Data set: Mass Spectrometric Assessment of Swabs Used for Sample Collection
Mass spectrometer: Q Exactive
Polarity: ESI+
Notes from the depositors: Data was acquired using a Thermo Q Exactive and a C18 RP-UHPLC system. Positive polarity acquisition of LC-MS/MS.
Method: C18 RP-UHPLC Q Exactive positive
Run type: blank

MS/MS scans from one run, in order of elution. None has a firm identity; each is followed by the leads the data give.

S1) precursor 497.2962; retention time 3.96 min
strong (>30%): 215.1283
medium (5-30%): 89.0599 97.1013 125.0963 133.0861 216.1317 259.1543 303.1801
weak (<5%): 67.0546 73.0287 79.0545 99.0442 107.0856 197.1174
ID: C23H45O11+; most likely C23H44O11 as [M+H]+. No structure assigned.
Peaks: 73.0287 C3H5O2+; 89.0599 C4H9O2+; 97.1013 C7H13+; 125.0963 C8H13O+; 215.1283 C11H19O4+; 259.1543 C13H23O5+; 303.1801 C15H27O6+
Candidates for C23H44O11 [M+H]+, with the chance of each: O=C(CCCCCCCC(=O)OCCOCCOCCOCCO)OCCOCCOCCO (in silico): 0.08; O=C(O)CCCCCCCC(=O)OCCOCCOCCOCCOCCOCCOCCO (in silico): 0.05; none of these: 0.87

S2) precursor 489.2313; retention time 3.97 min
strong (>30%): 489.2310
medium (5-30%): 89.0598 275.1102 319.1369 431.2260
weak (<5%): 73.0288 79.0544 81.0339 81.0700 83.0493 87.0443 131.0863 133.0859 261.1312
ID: C21H38NaO11+; most likely C21H38O11 as [M+Na]+. No structure assigned.
Peaks: 73.0288 C3H5O2+; 79.0544 C6H7+; 81.0339 C5H5O+; 81.0700 C6H9+; 83.0493 C5H7O+; 87.0443 C4H7O2+; 89.0598 C4H9O2+; 131.0863 C10H11+; 261.1312 C10H22NaO6+; 275.1102 C10H20NaO7+; 319.1369 C12H24NaO8+; 489.2310 C21H38NaO11+ (precursor)

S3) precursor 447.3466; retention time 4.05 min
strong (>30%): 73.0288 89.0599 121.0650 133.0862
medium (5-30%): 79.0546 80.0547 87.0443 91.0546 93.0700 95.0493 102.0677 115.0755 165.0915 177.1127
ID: By mass alone: 121.0650 C8H9O+, 115.0755 C6H11O2+, 95.0493 C6H7O+, 93.0700 C7H9+, 91.0546 C7H7+, 89.0599 C4H9O2+, 87.0443 C4H7O2+, 79.0546 C6H7+, 73.0288 C3H5O2+. No confident formula. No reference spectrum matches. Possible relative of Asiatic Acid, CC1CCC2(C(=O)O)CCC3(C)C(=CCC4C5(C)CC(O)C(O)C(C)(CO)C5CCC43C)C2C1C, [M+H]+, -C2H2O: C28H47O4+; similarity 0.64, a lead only.

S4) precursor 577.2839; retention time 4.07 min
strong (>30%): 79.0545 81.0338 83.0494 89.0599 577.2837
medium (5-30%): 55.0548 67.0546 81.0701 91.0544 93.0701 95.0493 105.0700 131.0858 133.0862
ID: C25H46NaO13+; most likely C25H46O13 as [M+Na]+. No structure assigned. This ion alone may not settle the call.
Peaks: 55.0548 C4H7+; 67.0546 C5H7+; 79.0545 C6H7+; 81.0338 C5H5O+; 81.0701 C6H9+; 83.0494 C5H7O+; 89.0599 C4H9O2+; 91.0544 C7H7+; 93.0701 C7H9+; 95.0493 C6H7O+; 105.0700 C8H9+; 131.0858 C10H11+; 577.2837 C25H46NaO13+ (precursor)

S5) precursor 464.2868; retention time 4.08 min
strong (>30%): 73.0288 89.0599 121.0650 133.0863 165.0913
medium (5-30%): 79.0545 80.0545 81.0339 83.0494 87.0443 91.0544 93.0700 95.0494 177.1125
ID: [M+NH4]+ of C22H38O9; best candidate, uncertain: OCCOCCOCCOCCOCCOCCOCCOCCOc1ccccc1.
Peaks: 73.0288 C3H5O2+; 79.0545 C6H7+; 81.0339 C5H5O+; 83.0494 C5H7O+; 87.0443 C4H7O2+; 89.0599 C4H9O2+; 91.0544 C7H7+; 93.0700 C7H9+; 95.0494 C6H7O+; 121.0650 C8H9O+; 165.0913 C10H13O2+
Candidates for C22H38O9 [M+NH4]+, with the chance of each: OCCOCCOCCOCCOCCOCCOCCOCCOc1ccccc1: 0.57; C#CCOCCOCCOCCOCCOCCOCCOCCOCCOCC#C: 0.03; none of these: 0.40

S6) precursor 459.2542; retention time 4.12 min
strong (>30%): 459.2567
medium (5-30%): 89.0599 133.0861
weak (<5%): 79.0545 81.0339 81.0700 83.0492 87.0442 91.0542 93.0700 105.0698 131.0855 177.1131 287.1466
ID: By mass alone: 105.0698 C8H9+, 89.0599 C4H9O2+, 87.0442 C4H7O2+, 83.0492 C5H7O+, 81.0700 C6H9+, 81.0339 C5H5O+, 79.0545 C6H7+. No confident formula. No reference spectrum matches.

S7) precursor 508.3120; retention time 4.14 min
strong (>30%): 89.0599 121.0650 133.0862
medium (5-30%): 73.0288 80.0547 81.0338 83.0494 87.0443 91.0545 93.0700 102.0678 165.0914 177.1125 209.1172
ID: C24H46NO10+; most likely C24H42O10 as [M+NH4]+. No structure assigned.
Peaks: 73.0288 C3H5O2+; 81.0338 C5H5O+; 83.0494 C5H7O+; 87.0443 C4H7O2+; 89.0599 C4H9O2+; 91.0545 C7H7+; 93.0700 C7H9+; 121.0650 C8H9O+; 165.0914 C10H13O2+; 209.1172 C12H17O3+
Candidates for C24H42O10 [M+NH4]+, with the chance of each: OCCOCCOCCOCCOCCOCCOCCOCCOCCOc1ccccc1: 0.47; none of these: 0.53

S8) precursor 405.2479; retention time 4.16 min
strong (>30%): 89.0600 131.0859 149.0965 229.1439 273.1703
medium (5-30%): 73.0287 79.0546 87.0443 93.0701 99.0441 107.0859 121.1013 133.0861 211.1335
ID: Tentative composition C20H37O8+.
Peaks: 73.0287 C3H5O2+; 79.0546 C6H7+; 87.0443 C4H7O2+; 89.0600 C4H9O2+; 93.0701 C7H9+; 99.0441 C5H7O2+; 107.0859 C8H11+; 121.1013 C9H13+; 131.0859 C10H11+; 149.0965 C10H13O+; 211.1335 C12H19O3+; 229.1439 C12H21O4+; 273.1703 C14H25O5+

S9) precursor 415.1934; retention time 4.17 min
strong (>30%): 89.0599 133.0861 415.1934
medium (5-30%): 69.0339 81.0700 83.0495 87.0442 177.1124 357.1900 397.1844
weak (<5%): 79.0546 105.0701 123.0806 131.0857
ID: By mass alone: 89.0599 C4H9O2+, 87.0442 C4H7O2+, 83.0495 C5H7O+, 81.0700 C6H9+, 69.0339 C4H5O+. No confident formula. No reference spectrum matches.

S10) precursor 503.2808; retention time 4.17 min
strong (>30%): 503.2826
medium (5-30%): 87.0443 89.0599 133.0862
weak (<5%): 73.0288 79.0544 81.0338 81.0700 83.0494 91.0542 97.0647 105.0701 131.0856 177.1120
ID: By mass alone: 131.0856 C10H11+, 105.0701 C8H9+, 97.0647 C6H9O+, 91.0542 C7H7+, 89.0599 C4H9O2+, 87.0443 C4H7O2+, 83.0494 C5H7O+, 81.0700 C6H9+, 81.0338 C5H5O+, 79.0544 C6H7+, 73.0288 C3H5O2+. No confident formula. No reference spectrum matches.

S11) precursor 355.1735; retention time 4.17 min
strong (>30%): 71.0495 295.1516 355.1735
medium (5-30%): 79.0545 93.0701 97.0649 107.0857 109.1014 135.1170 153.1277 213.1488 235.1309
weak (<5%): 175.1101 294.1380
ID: C16H28NaO7+; most likely C16H28O7 as [M+Na]+. No structure assigned.
Peaks: 71.0495 C4H7O+; 79.0545 C6H7+; 93.0701 C7H9+; 97.0649 C6H9O+; 107.0857 C8H11+; 109.1014 C8H13+; 135.1170 C10H15+; 153.1277 C10H17O+; 175.1101 C10H16NaO+; 213.1488 C12H21O3+; 235.1309 C12H20NaO3+; 295.1516 C14H24NaO5+ loss of C2H4O2; 355.1735 C16H28NaO7+ (precursor)

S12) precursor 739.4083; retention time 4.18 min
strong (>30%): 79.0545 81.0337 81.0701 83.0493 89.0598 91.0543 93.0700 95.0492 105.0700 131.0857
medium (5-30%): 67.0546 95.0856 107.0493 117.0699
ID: Tentative composition C33H64NaO16+. This ion alone may not settle the call.
Peaks: 67.0546 C5H7+; 79.0545 C6H7+; 81.0337 C5H5O+; 81.0701 C6H9+; 83.0493 C5H7O+; 89.0598 C4H9O2+; 91.0543 C7H7+; 93.0700 C7H9+; 95.0492 C6H7O+; 95.0856 C7H11+; 105.0700 C8H9+; 107.0493 C7H7O+; 117.0699 C9H9+; 131.0857 C10H11+

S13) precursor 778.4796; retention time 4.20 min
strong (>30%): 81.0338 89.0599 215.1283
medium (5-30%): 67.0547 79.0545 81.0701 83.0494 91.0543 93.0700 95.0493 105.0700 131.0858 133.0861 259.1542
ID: C35H72NO17+; most likely C35H68O17 as [M+NH4]+. No structure assigned.
Peaks: 67.0547 C5H7+; 79.0545 C6H7+; 81.0338 C5H5O+; 81.0701 C6H9+; 83.0494 C5H7O+; 89.0599 C4H9O2+; 91.0543 C7H7+; 93.0700 C7H9+; 95.0493 C6H7O+; 105.0700 C8H9+; 131.0858 C10H11+; 215.1283 C11H19O4+; 259.1542 C13H23O5+
Candidates for C35H68O17 [M+NH4]+, with the chance of each: O=C(O)CCCCCCCC(=O)OCCOCCOCCOCCOCCOCCOCCOCCOCCOCCOCCOCCOCCO (in silico): 0.22; none of these: 0.78

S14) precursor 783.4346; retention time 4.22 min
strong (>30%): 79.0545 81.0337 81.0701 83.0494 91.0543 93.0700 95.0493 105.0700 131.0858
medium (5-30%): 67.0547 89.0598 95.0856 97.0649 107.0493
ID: C35H68NaO17+; most likely C35H68O17 as [M+Na]+. No structure assigned. This ion alone may not settle the call.
Peaks: 67.0547 C5H7+; 79.0545 C6H7+; 81.0337 C5H5O+; 81.0701 C6H9+; 83.0494 C5H7O+; 89.0598 C4H9O2+; 91.0543 C7H7+; 93.0700 C7H9+; 95.0493 C6H7O+; 95.0856 C7H11+; 97.0649 C6H9O+; 105.0700 C8H9+; 107.0493 C7H7O+; 131.0858 C10H11+

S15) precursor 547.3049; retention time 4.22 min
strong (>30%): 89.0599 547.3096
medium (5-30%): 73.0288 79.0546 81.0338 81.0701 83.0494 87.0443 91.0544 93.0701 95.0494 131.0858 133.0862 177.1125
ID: By mass alone: 131.0858 C10H11+, 95.0494 C6H7O+, 93.0701 C7H9+, 91.0544 C7H7+, 89.0599 C4H9O2+, 87.0443 C4H7O2+, 83.0494 C5H7O+, 81.0701 C6H9+, 81.0338 C5H5O+, 79.0546 C6H7+, 73.0288 C3H5O2+. Tentative formulas, best first: C26H47N2O8S+ (97% of fragment height). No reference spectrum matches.

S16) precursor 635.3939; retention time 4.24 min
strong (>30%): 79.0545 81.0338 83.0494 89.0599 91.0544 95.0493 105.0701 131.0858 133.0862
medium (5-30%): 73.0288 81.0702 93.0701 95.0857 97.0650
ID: By mass alone: 131.0858 C10H11+, 105.0701 C8H9+, 97.0650 C6H9O+, 95.0857 C7H11+, 95.0493 C6H7O+, 93.0701 C7H9+, 91.0544 C7H7+, 89.0599 C4H9O2+, 83.0494 C5H7O+, 81.0702 C6H9+, 81.0338 C5H5O+, 79.0545 C6H7+, 73.0288 C3H5O2+. No confident formula. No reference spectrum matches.

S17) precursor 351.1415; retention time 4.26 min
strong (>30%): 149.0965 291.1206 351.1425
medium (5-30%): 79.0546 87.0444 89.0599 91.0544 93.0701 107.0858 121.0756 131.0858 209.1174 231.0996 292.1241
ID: Tentative composition C16H24NaO7+.
Peaks: 79.0546 C6H7+; 87.0444 C4H7O2+; 89.0599 C4H9O2+; 91.0544 C7H7+; 93.0701 C7H9+; 107.0858 C8H11+; 131.0858 C10H11+; 149.0965 C10H13O+; 209.1174 C12H17O3+; 231.0996 C12H16NaO3+; 291.1206 C14H20NaO5+ loss of C2H4O2; 351.1425 C16H24NaO7+ (precursor)

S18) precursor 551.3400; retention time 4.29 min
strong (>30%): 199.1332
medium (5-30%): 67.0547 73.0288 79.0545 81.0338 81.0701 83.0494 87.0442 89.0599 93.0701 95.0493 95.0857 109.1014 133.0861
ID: By mass alone: 109.1014 C8H13+, 95.0857 C7H11+, 95.0493 C6H7O+, 93.0701 C7H9+, 89.0599 C4H9O2+, 87.0442 C4H7O2+, 83.0494 C5H7O+, 81.0701 C6H9+, 81.0338 C5H5O+, 79.0545 C6H7+, 73.0288 C3H5O2+, 67.0547 C5H7+. Tentative formulas, best first: C27H51O11+ (100% of fragment height). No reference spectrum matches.

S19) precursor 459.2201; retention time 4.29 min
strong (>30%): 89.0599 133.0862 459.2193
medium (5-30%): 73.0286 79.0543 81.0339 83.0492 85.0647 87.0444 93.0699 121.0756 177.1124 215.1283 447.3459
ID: Tentative composition C20H36NaO10+. This ion alone may not settle the call.
Peaks: 73.0286 C3H5O2+; 79.0543 C6H7+; 81.0339 C5H5O+; 83.0492 C5H7O+; 85.0647 C5H9O+; 87.0444 C4H7O2+; 89.0599 C4H9O2+; 93.0699 C7H9+; 215.1283 C11H19O4+; 459.2193 C20H36NaO10+ (precursor)

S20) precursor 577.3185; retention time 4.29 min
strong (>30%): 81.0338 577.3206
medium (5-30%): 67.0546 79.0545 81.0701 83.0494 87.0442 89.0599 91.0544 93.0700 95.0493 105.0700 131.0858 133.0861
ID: C26H50NaO12+; most likely C26H50O12 as [M+Na]+. No structure assigned. This ion alone may not settle the call.
Peaks: 67.0546 C5H7+; 79.0545 C6H7+; 81.0338 C5H5O+; 81.0701 C6H9+; 83.0494 C5H7O+; 87.0442 C4H7O2+; 89.0599 C4H9O2+; 91.0544 C7H7+; 93.0700 C7H9+; 95.0493 C6H7O+; 105.0700 C8H9+; 131.0858 C10H11+; 577.3206 C26H50NaO12+ (precursor)

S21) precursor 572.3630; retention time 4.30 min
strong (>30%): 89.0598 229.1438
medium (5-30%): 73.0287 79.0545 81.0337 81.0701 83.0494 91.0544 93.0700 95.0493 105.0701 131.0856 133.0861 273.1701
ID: C26H54NO12+; most likely C26H50O12 as [M+NH4]+. No structure assigned.
Peaks: 73.0287 C3H5O2+; 79.0545 C6H7+; 81.0337 C5H5O+; 81.0701 C6H9+; 83.0494 C5H7O+; 89.0598 C4H9O2+; 91.0544 C7H7+; 93.0700 C7H9+; 95.0493 C6H7O+; 105.0701 C8H9+; 131.0856 C10H11+; 229.1438 C12H21O4+; 273.1701 C14H25O5+
Candidates for C26H50O12 [M+NH4]+, with the chance of each: O=C(CCCCCCCCC(=O)OCCOCCOCCOCCO)OCCOCCOCCOCCO: 0.17; O=C(O)CCCCCCCCC(=O)OCCOCCOCCOCCOCCOCCOCCOCCO (in silico): 0.05; none of these: 0.78

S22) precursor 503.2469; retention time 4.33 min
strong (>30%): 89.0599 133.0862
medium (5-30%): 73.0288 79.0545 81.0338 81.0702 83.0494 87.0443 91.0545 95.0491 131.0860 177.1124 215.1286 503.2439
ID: By mass alone: 131.0860 C10H11+, 95.0491 C6H7O+, 91.0545 C7H7+, 89.0599 C4H9O2+, 87.0443 C4H7O2+, 83.0494 C5H7O+, 81.0702 C6H9+, 81.0338 C5H5O+, 79.0545 C6H7+, 73.0288 C3H5O2+. Tentative formulas, best first: C24H39O11+ (97% of fragment height). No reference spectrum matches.

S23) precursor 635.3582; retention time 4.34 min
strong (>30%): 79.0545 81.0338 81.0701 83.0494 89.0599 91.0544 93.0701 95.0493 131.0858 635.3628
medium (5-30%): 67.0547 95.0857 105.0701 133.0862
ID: Tentative formulas, best first: C38H51O8+ (100% of fragment height). Top candidate: [M+H]+ of C38H50O8. If C38H51O8+: fragment formulas: 131.0858 C10H11+, 105.0701 C8H9+, 95.0857 C7H11+, 95.0493 C6H7O+, 93.0701 C7H9+, 91.0544 C7H7+, 83.0494 C5H7O+, 81.0701 C6H9+, 81.0338 C5H5O+, 79.0545 C6H7+, 67.0547 C5H7+. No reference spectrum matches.

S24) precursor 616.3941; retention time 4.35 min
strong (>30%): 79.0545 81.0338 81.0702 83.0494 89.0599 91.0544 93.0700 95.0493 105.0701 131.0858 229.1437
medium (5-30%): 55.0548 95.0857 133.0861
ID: C28H58NO13+; most likely C28H54O13 as [M+NH4]+. No structure assigned.
Peaks: 55.0548 C4H7+; 79.0545 C6H7+; 81.0338 C5H5O+; 81.0702 C6H9+; 83.0494 C5H7O+; 89.0599 C4H9O2+; 91.0544 C7H7+; 93.0700 C7H9+; 95.0493 C6H7O+; 95.0857 C7H11+; 105.0701 C8H9+; 131.0858 C10H11+; 229.1437 C12H21O4+

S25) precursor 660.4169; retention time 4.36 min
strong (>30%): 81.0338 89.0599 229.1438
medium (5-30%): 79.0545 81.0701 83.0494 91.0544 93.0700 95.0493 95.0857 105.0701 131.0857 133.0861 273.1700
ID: C30H62NO14+; most likely C30H58O14 as [M+NH4]+. No structure assigned.
Peaks: 79.0545 C6H7+; 81.0338 C5H5O+; 81.0701 C6H9+; 83.0494 C5H7O+; 89.0599 C4H9O2+; 91.0544 C7H7+; 93.0700 C7H9+; 95.0493 C6H7O+; 95.0857 C7H11+; 105.0701 C8H9+; 131.0857 C10H11+; 229.1438 C12H21O4+; 273.1700 C14H25O5+
Candidates for C30H58O14 [M+NH4]+, with the chance of each: O=C(O)CCCCCCCCC(=O)OCCOCCOCCOCCOCCOCCOCCOCCOCCOCCO (in silico): 0.13; none of these: 0.87

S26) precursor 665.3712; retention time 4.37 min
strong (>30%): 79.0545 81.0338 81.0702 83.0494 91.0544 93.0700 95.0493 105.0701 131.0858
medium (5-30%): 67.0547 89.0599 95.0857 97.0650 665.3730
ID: C30H58NaO14+; most likely C30H58O14 as [M+Na]+. No structure assigned. This ion alone may not settle the call.
Peaks: 67.0547 C5H7+; 79.0545 C6H7+; 81.0338 C5H5O+; 81.0702 C6H9+; 83.0494 C5H7O+; 89.0599 C4H9O2+; 91.0544 C7H7+; 93.0700 C7H9+; 95.0493 C6H7O+; 95.0857 C7H11+; 97.0650 C6H9O+; 105.0701 C8H9+; 131.0858 C10H11+; 665.3730 C30H58NaO14+ (precursor)

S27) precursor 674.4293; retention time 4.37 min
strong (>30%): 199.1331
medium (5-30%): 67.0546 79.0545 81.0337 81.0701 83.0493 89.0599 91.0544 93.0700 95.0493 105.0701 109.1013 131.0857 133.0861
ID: By mass alone: 131.0857 C10H11+, 109.1013 C8H13+, 105.0701 C8H9+, 95.0493 C6H7O+, 93.0700 C7H9+, 91.0544 C7H7+, 89.0599 C4H9O2+, 83.0493 C5H7O+, 81.0701 C6H9+, 81.0337 C5H5O+, 79.0545 C6H7+, 67.0546 C5H7+. Tentative formulas, best first: C35H64NO9S+ (100% of fragment height); C38H60NO9+ (100% of fragment height). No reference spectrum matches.

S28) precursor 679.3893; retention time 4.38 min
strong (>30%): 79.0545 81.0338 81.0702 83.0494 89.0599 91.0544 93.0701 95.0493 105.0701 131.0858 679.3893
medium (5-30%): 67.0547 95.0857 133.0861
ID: Tentative formulas, best first: C33H59O14+ (100% of fragment height). Top candidate: [M+H]+ of C33H58O14. If C33H59O14+: main product ions: 131.0858 C10H11+, 105.0701 C8H9+, 95.0857 C7H11+, 95.0493 C6H7O+, 93.0701 C7H9+, 91.0544 C7H7+, 89.0599 C4H9O2+, 83.0494 C5H7O+, 81.0702 C6H9+, 81.0338 C5H5O+, 79.0545 C6H7+, 67.0547 C5H7+. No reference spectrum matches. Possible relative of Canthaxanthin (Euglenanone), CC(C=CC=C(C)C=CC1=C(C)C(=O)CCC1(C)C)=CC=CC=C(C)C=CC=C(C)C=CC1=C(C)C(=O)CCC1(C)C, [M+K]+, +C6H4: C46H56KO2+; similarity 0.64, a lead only.

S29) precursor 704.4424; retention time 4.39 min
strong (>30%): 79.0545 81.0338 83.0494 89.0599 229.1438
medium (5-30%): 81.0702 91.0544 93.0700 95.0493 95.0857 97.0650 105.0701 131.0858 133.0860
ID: C32H66NO15+; most likely C32H62O15 as [M+NH4]+. No structure assigned. This ion alone may not settle the call.
Peaks: 79.0545 C6H7+; 81.0338 C5H5O+; 81.0702 C6H9+; 83.0494 C5H7O+; 89.0599 C4H9O2+; 91.0544 C7H7+; 93.0700 C7H9+; 95.0493 C6H7O+; 95.0857 C7H11+; 97.0650 C6H9O+; 105.0701 C8H9+; 131.0858 C10H11+; 229.1438 C12H21O4+
